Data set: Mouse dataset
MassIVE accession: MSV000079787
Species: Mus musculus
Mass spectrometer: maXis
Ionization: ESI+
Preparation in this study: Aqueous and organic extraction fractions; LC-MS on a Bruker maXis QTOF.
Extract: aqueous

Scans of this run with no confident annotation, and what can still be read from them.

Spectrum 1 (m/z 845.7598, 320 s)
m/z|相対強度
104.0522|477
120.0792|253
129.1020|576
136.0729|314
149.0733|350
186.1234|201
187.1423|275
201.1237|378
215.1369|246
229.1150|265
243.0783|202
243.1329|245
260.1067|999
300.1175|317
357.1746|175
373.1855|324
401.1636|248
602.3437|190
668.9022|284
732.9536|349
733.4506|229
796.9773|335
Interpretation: No confident match or formula.

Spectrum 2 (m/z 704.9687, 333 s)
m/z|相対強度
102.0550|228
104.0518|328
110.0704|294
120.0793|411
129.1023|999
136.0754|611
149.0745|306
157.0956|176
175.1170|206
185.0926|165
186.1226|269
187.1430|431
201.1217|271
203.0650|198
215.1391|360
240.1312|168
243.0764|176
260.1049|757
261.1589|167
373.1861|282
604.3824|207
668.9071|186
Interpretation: Small ions: 136.0754 C8H10NO+, 110.0704 C5H8N3+, 102.0550 C4H8NO2+. Often a marker: 136.0754 (tyrosine immonium), 110.0704 (histidine immonium); isomers are possible.

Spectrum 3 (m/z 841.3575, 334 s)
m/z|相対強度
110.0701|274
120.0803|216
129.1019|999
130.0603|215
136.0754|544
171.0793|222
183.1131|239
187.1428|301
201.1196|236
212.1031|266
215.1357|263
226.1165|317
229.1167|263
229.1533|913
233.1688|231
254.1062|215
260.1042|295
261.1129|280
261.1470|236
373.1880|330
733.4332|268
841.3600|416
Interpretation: Small ions: 136.0754 C8H10NO+, 120.0803 C8H10N+, 110.0701 C5H8N3+. Often a marker: 136.0754 (tyrosine immonium), 120.0803 (phenylalanine immonium), 110.0701 (histidine immonium); isomers are possible.

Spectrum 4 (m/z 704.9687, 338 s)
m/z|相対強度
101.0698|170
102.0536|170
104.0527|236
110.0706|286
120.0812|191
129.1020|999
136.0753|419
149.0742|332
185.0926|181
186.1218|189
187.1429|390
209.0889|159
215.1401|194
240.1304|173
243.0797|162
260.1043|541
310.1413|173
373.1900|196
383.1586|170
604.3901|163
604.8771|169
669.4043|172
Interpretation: Small ions: 120.0812 C8H10N+, 110.0706 C5H8N3+, 102.0536 C4H8NO2+, 101.0698 C4H9N2O+. Often a marker: 120.0812 (phenylalanine immonium), 110.0706 (histidine immonium); isomers are possible.

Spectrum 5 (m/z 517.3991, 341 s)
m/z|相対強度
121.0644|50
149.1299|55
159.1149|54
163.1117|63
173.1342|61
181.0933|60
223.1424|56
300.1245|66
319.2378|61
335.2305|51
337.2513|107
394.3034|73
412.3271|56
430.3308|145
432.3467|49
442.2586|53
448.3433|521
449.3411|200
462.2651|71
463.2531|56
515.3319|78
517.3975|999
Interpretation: Small ions: 163.1117 C11H15O+. Formula candidates: C31H53N2O4+ 0.16.

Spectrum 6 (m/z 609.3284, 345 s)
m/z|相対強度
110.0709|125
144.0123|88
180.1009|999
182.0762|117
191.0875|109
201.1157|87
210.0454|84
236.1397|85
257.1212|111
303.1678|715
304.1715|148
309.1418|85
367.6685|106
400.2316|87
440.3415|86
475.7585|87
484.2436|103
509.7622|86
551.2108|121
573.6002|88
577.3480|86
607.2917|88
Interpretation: Ion formula probably C33H45N4O7+. This spectrum alone may not be enough to confirm it. (p = 0.50).
Assigned peaks: 400.2316 C20H34NO7+; 309.1418 C15H21N2O5+; 303.1678 C17H23N2O3+; 182.0762 C4H12N3O5+; 180.1009 C10H14NO2+; 144.0123 CH6NO7+; 110.0709 C5H8N3+

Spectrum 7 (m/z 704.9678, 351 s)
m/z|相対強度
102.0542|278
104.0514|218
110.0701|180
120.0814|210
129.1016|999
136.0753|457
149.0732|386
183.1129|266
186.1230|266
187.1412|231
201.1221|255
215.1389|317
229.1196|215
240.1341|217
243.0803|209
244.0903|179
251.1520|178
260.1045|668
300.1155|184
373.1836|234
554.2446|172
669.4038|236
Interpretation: Small ions: 110.0701 C5H8N3+, 102.0542 C4H8NO2+. Often a marker: 110.0701 (histidine immonium); isomers are possible.

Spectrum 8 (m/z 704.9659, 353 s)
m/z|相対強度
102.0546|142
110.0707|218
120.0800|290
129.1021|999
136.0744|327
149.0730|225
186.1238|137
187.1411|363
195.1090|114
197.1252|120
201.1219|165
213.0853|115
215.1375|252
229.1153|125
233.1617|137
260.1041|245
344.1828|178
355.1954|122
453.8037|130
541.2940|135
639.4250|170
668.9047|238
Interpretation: Small ions: 120.0800 C8H10N+, 102.0546 C4H8NO2+. Often a marker: 120.0800 (phenylalanine immonium); isomers are possible.
